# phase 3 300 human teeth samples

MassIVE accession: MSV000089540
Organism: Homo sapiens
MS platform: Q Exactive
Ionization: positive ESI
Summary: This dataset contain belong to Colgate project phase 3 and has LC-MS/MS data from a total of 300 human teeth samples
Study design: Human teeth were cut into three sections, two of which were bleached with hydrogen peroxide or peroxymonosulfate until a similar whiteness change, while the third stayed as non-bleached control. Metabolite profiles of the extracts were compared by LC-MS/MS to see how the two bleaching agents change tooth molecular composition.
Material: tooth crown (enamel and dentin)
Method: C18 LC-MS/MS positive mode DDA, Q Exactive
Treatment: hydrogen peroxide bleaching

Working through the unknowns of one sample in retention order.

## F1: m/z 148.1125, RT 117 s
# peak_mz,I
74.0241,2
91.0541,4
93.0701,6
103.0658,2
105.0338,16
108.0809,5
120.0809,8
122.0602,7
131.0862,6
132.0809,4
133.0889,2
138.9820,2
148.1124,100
Composition C10H14N+; not identified further. (p = 0.93).
Peak formulas, by exact mass: 148.1124 C10H14N+ (precursor); 133.0889 C9H11N+•; 132.0809 C9H10N+ (CH4 lost); 131.0862 C10H11+ (NH3 lost); 120.0809 C8H10N+ (C2H4 lost); 108.0809 C7H10N+ (C3H4 lost); 93.0701 C7H9+ (C3H5N lost); 91.0541 C7H7+ (C3H7N lost)

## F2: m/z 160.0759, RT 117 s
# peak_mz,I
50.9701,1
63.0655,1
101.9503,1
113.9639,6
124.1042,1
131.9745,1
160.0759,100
Best ion formula, uncertain: C10H10NO+.

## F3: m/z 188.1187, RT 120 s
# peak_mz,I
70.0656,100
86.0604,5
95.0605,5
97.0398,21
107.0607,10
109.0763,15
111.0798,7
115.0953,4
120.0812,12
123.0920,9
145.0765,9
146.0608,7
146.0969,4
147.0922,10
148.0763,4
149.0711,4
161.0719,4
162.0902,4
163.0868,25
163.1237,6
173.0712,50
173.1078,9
Best ion formula, uncertain: C11H14N3+. (p = 0.56).
Peak formulas, by exact mass: 147.0922 C9H11N2+ (C2H3N lost); 145.0765 C9H9N2+ (C2H5N lost); 123.0920 C7H11N2+ (C4H3N lost); 120.0812 C8H10N+ (C3H4N2 lost); 109.0763 C6H9N2+ (C5H5N lost); 107.0607 C6H7N2+ (C5H7N lost); 95.0605 C5H7N2+ (C6H7N lost); 70.0656 C4H8N+ (C7H6N2 lost)

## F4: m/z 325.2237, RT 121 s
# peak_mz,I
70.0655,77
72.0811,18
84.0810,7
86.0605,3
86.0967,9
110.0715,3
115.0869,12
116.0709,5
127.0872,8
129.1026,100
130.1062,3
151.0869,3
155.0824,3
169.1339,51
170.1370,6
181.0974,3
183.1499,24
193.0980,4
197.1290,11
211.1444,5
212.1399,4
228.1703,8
Ion C16H29N4O3+, likely [M+H]+ of C16H28N4O3; structure open. (p = 0.87).
Peak formulas, by exact mass: 228.1703 C11H22N3O2+ (C5H7NO lost); 211.1444 C11H19N2O2+ (C5H10N2O lost); 197.1290 C10H17N2O2+ (C6H12N2O lost); 183.1499 C10H19N2O+ (C6H10N2O2 lost); 169.1339 C9H17N2O+ (C7H12N2O2 lost); 129.1026 C6H13N2O+ (C10H16N2O2 lost); 127.0872 C6H11N2O+ (C10H18N2O2 lost); 116.0709 C5H10NO2+; 115.0869 C5H11N2O+; 86.0967 C5H12N+; 84.0810 C5H10N+; 72.0811 C4H10N+; 70.0655 C4H8N+

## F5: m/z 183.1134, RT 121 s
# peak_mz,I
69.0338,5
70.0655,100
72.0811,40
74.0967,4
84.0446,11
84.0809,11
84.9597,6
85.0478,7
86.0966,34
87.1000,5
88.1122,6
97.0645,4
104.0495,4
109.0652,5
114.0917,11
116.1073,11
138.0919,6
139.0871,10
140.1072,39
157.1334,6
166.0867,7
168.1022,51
Ion C9H15N2O2+, likely [M+H]+ of C9H14N2O2; structure open. (p = 0.72).
Peak formulas, by exact mass: 166.0867 C9H12NO2+ (NH3 lost); 140.1072 C8H14NO+ (HNCO lost); 139.0871 C7H11N2O+ (C2H4O lost); 138.0919 C8H12NO+ (CH3NO lost); 116.1073 C6H14NO+ (C3HNO lost); 114.0917 C6H12NO+ (C3H3NO lost); 109.0652 C7H9O+ (C2H6N2O lost); 86.0966 C5H12N+ (C4H3NO2 lost); 84.0809 C5H10N+ (C4H5NO2 lost); 84.0446 C4H6NO+ (C5H9NO lost); 74.0967 C4H12N+ (C5H3NO2 lost); 72.0811 C4H10N+ (C5H5NO2 lost); 70.0655 C4H8N+ (C5H7NO2 lost); 69.0338 C4H5O+ (C5H10N2O lost)

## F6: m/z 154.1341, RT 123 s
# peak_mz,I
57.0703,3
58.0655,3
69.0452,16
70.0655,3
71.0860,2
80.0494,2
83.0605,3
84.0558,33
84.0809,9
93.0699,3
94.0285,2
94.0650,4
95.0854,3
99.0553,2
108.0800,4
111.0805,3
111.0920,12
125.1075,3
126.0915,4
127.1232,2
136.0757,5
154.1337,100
Ion C8H16N3+, likely [M+H]+ of C8H15N3; structure open. (p = 0.76).
Peak formulas, by exact mass: 154.1337 C8H16N3+ (precursor); 127.1232 C7H15N2+ (HCN lost); 125.1075 C7H13N2+ (CH3N lost); 111.0920 C6H11N2+ (C2H5N lost); 95.0854 C7H11+ (CH5N3 lost); 94.0650 C6H8N+ (C2H8N2 lost); 93.0699 C7H9+ (CH7N3 lost); 84.0809 C5H10N+ (C3H6N2 lost); 84.0558 C3H6N3+ (C5H10 lost); 83.0605 C4H7N2+ (C4H9N lost); 80.0494 C5H6N+ (C3H10N2 lost); 71.0860 C5H11+ (C3H5N3 lost); 70.0655 C4H8N+ (C4H8N2 lost); 69.0452 C3H5N2+ (C5H11N lost); 58.0655 C3H8N+ (C5H8N2 lost); 57.0703 C4H9+ (C4H7N3 lost)

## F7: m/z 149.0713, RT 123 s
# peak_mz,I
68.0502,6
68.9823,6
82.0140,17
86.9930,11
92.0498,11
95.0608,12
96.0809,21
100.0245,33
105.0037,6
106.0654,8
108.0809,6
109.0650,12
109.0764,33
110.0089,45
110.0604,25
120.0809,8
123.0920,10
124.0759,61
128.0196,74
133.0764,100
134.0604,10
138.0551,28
Composition C8H9N2O+; not identified further. A better scan would help confirm this. Much of the strong signal is not assigned to this ion.

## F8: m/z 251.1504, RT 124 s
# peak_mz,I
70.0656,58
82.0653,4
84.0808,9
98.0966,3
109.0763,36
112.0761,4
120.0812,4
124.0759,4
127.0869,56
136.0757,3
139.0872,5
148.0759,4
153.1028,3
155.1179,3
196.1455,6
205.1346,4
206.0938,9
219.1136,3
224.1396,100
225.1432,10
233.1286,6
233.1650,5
Ion C12H19N4O2+, likely [M+H]+ of C12H18N4O2; structure open. Class: Carboxylic acids and derivatives. (p = 0.75).
Peak formulas, by exact mass: 224.1396 C11H18N3O2+ (HCN lost); 206.0938 C10H12N3O2+ (C2H7N lost); 196.1455 C10H18N3O+ (C2HNO lost); 139.0872 C7H11N2O+ (C5H8N2O lost); 127.0869 C6H11N2O+ (C6H8N2O lost); 120.0812 C8H10N+ (C4H9N3O2 lost); 109.0763 C6H9N2+ (C6H10N2O2 lost); 84.0808 C5H10N+ (C7H9N3O2 lost); 82.0653 C5H8N+ (C7H11N3O2 lost); 70.0656 C4H8N+ (C8H11N3O2 lost)

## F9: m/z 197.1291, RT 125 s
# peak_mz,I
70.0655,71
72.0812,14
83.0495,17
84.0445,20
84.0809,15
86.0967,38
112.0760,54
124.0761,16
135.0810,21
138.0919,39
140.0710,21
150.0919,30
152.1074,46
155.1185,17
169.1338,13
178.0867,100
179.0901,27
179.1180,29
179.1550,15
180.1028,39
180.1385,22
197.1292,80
Best ion formula, uncertain: C10H17N2O2+. (p = 0.80).
Peak formulas, by exact mass: 197.1292 C10H17N2O2+ (precursor); 180.1028 C10H14NO2+ (NH3 lost); 179.1180 C10H15N2O+ (H2O lost); 169.1338 C9H17N2O+ (CO lost); 155.1185 C8H15N2O+ (C2H2O lost); 152.1074 C9H14NO+ (CH3NO lost); 150.0919 C9H12NO+ (CH5NO lost); 140.0710 C7H10NO2+ (C3H7N lost); 138.0919 C8H12NO+ (C2H5NO lost); 135.0810 C9H11O+ (CH6N2O lost); 124.0761 C7H10NO+ (C3H7NO lost); 112.0760 C6H10NO+ (C4H7NO lost); 86.0967 C5H12N+ (C5H5NO2 lost); 84.0809 C5H10N+ (C5H7NO2 lost); 84.0445 C4H6NO+ (C6H11NO lost); 83.0495 C5H7O+ (C5H10N2O lost); 72.0812 C4H10N+ (C6H7NO2 lost); 70.0655 C4H8N+ (C6H9NO2 lost)

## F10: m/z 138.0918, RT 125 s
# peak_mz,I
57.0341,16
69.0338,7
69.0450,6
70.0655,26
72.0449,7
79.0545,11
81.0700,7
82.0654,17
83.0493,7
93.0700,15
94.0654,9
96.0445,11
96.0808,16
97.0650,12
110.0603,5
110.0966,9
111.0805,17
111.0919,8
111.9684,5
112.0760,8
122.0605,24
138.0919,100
Best ion formula, uncertain: C8H12NO+. (p = 0.77).
Peak formulas, by exact mass: 138.0919 C8H12NO+ (precursor); 122.0605 C7H8NO+ (CH4 lost); 112.0760 C6H10NO+ (C2H2 lost); 111.0805 C7H11O+ (HCN lost); 110.0966 C7H12N+ (CO lost); 110.0603 C6H8NO+ (C2H4 lost); 97.0650 C6H9O+ (C2H3N lost); 96.0808 C6H10N+ (C2H2O lost); 96.0445 C5H6NO+ (C3H6 lost); 94.0654 C6H8N+ (C2H4O lost); 93.0700 C7H9+ (CH3NO lost); 83.0493 C5H7O+ (C3H5N lost); 82.0654 C5H8N+ (C3H4O lost); 81.0700 C6H9+ (C2H3NO lost); 79.0545 C6H7+ (C2H5NO lost); 72.0449 C3H6NO+ (C5H6 lost); 70.0655 C4H8N+ (C4H4O lost); 69.0338 C4H5O+ (C4H7N lost); 57.0341 C3H5O+ (C5H7N lost)

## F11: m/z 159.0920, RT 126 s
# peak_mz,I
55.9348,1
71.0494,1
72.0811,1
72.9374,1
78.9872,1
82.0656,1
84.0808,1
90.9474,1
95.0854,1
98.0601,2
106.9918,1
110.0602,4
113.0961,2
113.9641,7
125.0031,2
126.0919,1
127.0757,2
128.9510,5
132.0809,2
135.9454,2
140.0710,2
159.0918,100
Best ion formula, uncertain: C10H11N2+. A better scan would help confirm this.

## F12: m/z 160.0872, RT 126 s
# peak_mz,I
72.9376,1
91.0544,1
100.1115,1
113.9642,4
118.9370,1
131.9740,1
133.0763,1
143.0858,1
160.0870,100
Reads as inorganic or metal-containing ion. A better scan would help confirm this. (p = 0.78)

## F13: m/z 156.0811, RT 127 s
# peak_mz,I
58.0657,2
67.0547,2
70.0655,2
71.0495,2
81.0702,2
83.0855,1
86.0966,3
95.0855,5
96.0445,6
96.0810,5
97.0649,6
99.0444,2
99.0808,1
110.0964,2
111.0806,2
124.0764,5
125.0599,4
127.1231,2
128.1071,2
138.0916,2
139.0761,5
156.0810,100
Best ion formula, uncertain: C11H10N+. Another ion of the same compound would help confirm this.

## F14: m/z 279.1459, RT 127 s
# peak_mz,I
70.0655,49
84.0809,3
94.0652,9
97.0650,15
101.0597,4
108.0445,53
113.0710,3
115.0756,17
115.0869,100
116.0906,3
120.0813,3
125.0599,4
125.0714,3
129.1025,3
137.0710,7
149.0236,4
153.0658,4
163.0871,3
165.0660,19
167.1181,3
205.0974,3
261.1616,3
Ion C13H19N4O3+, likely [M+H]+ of C13H18N4O3; structure open. (p = 0.81).
Structure candidates for C13H18N4O3 [M+H]+, most likely first: Cn1cccc1C(=O)NCC(=O)N1CCCC1C(N)=O (in silico): 0.17; none of these: 0.83
Peak formulas, by exact mass: 165.0660 C8H9N2O2+ (C5H10N2O lost); 149.0236 C8H5O3+ (C5H14N4 lost); 137.0710 C7H9N2O+ (C6H10N2O2 lost); 115.0869 C5H11N2O+ (C8H8N2O2 lost); 115.0756 C6H11O2+ (C7H8N4O lost); 108.0445 C6H6NO+ (C7H13N3O2 lost); 101.0597 C5H9O2+ (C8H10N4O lost); 97.0650 C6H9O+ (C7H10N4O2 lost); 94.0652 C6H8N+ (C7H11N3O3 lost); 70.0655 C4H8N+

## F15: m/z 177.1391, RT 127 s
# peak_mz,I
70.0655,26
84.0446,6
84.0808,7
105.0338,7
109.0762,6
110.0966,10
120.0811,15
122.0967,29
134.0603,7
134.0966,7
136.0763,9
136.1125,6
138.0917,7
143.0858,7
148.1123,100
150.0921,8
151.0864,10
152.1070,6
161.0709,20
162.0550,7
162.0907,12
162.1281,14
Best ion formula, uncertain: C11H17N2+. (p = 0.75).
Peak formulas, by exact mass: 148.1123 C10H14N+ (CH3N lost); 136.1125 C9H14N+ (C2H3N lost); 134.0966 C9H12N+ (C2H5N lost); 122.0967 C8H12N+ (C3H5N lost); 120.0811 C8H10N+ (C3H7N lost); 110.0966 C7H12N+ (C4H5N lost); 109.0762 C6H9N2+ (C5H8 lost); 84.0808 C5H10N+ (C6H7N lost); 70.0655 C4H8N+ (C7H9N lost)

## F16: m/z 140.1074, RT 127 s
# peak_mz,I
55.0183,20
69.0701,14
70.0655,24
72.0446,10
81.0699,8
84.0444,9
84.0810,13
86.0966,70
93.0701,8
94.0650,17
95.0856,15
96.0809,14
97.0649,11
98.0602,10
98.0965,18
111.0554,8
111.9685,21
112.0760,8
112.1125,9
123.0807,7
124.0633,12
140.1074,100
Ion C8H14NO+, likely [M+H]+ of C8H13NO; structure open. (p = 0.84).
Peak formulas, by exact mass: 140.1074 C8H14NO+ (precursor); 123.0807 C8H11O+ (NH3 lost); 112.1125 C7H14N+ (CO lost); 112.0760 C6H10NO+ (C2H4 lost); 98.0965 C6H12N+ (C2H2O lost); 98.0602 C5H8NO+ (C3H6 lost); 97.0649 C6H9O+ (C2H5N lost); 96.0809 C6H10N+ (C2H4O lost); 95.0856 C7H11+ (CH3NO lost); 94.0650 C6H8N+ (C2H6O lost); 93.0701 C7H9+ (CH5NO lost); 86.0966 C5H12N+ (C3H2O lost); 84.0810 C5H10N+ (C3H4O lost); 84.0444 C4H6NO+ (C4H8 lost); 81.0699 C6H9+ (C2H5NO lost); 72.0446 C3H6NO+ (C5H8 lost); 70.0655 C4H8N+ (C4H6O lost); 69.0701 C5H9+ (C3H5NO lost); 55.0183 C3H3O+ (C5H11N lost)

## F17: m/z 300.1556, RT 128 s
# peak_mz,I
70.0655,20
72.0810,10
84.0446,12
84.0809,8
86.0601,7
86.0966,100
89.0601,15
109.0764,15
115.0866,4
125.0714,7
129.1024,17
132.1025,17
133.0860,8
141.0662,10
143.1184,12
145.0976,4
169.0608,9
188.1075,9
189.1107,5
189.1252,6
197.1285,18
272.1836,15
Ion C13H22N3O5+, likely [M+H]+ of C13H21N3O5; structure open. (p = 0.72).
Peak formulas, by exact mass: 197.1285 C10H17N2O2+ (C3H5NO3 lost); 188.1075 C12H14NO+ (CH8N2O4 lost); 169.0608 C7H9N2O3+ (C6H13NO2 lost); 145.0976 C6H13N2O2+ (C7H9NO3 lost); 143.1184 C7H15N2O+ (C6H7NO4 lost); 141.0662 C6H9N2O2+ (C7H13NO3 lost); 133.0860 C6H13O3+ (C7H9N3O2 lost); 132.1025 C6H14NO2+ (C7H8N2O3 lost); 129.1024 C6H13N2O+ (C7H9NO4 lost); 125.0714 C6H9N2O+ (C7H13NO4 lost); 115.0866 C5H11N2O+ (C8H11NO4 lost); 109.0764 C6H9N2+ (C7H13NO5 lost); 89.0601 C4H9O2+; 86.0966 C5H12N+; 86.0601 C4H8NO+; 84.0809 C5H10N+; 84.0446 C4H6NO+; 72.0810 C4H10N+; 70.0655 C4H8N+

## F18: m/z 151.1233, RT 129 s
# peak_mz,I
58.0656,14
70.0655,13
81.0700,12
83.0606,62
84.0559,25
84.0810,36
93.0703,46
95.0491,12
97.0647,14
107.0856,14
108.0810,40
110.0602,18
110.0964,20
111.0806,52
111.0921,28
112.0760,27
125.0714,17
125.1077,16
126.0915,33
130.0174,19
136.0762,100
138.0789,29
Composition C9H15N2+; not identified further. A better scan would help confirm this. Much of the strong signal is not assigned to this ion.

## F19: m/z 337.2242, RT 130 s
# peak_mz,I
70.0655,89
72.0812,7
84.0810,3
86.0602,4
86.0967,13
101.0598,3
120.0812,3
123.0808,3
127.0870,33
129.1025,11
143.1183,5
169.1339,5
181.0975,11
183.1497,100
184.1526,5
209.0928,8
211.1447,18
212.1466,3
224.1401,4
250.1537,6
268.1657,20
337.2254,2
Best ion formula, uncertain: C17H29N4O3+. Another ion of the same compound would help confirm this. (p = 0.70).
Peak formulas, by exact mass: 337.2254 C17H29N4O3+ (precursor); 268.1657 C13H22N3O3+ (C4H7N lost); 211.1447 C11H19N2O2+ (C6H10N2O lost); 209.0928 C10H13N2O3+ (C7H16N2 lost); 183.1497 C10H19N2O+ (C7H10N2O2 lost); 181.0975 C9H13N2O2+ (C8H16N2O lost); 169.1339 C9H17N2O+ (C8H12N2O2 lost); 143.1183 C7H15N2O+ (C10H14N2O2 lost); 129.1025 C6H13N2O+; 127.0870 C6H11N2O+; 86.0967 C5H12N+; 86.0602 C4H8NO+; 72.0812 C4H10N+; 70.0655 C4H8N+

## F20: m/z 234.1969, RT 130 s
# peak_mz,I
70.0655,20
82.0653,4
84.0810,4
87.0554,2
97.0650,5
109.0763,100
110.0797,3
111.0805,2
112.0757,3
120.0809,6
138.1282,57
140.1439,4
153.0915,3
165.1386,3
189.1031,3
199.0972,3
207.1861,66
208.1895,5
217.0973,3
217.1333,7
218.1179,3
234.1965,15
Best ion formula, uncertain: C14H24N3+. (p = 0.80).
Peak formulas, by exact mass: 234.1965 C14H24N3+ (precursor); 207.1861 C13H23N2+ (HCN lost); 140.1439 C9H18N+ (C5H6N2 lost); 138.1282 C9H16N+ (C5H8N2 lost); 120.0809 C8H10N+ (C6H14N2 lost); 109.0763 C6H9N2+ (C8H15N lost); 70.0655 C4H8N+ (C10H16N2 lost)

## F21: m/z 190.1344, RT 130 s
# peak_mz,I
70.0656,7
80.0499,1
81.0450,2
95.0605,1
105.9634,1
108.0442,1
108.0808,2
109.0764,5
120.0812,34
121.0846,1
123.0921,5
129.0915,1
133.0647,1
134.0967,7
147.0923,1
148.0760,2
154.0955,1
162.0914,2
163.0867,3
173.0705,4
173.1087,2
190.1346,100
Best ion formula, uncertain: C11H16N3+. (p = 0.56).
Peak formulas, by exact mass: 190.1346 C11H16N3+ (precursor); 173.1087 C11H13N2+ (NH3 lost); 134.0967 C9H12N+ (C2H4N2 lost); 123.0921 C7H11N2+ (C4H5N lost); 120.0812 C8H10N+ (C3H6N2 lost); 109.0764 C6H9N2+ (C5H7N lost); 108.0808 C7H10N+ (C4H6N2 lost); 95.0605 C5H7N2+ (C6H9N lost); 81.0450 C4H5N2+ (C7H11N lost); 80.0499 C5H6N+ (C6H10N2 lost); 70.0656 C4H8N+ (C7H8N2 lost)

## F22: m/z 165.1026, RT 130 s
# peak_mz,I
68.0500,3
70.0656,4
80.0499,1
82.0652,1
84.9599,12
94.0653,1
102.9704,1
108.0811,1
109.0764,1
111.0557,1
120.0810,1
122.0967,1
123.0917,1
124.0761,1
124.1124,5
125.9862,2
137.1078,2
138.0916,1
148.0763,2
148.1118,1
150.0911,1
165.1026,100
Best ion formula, uncertain: C9H13N2O+.
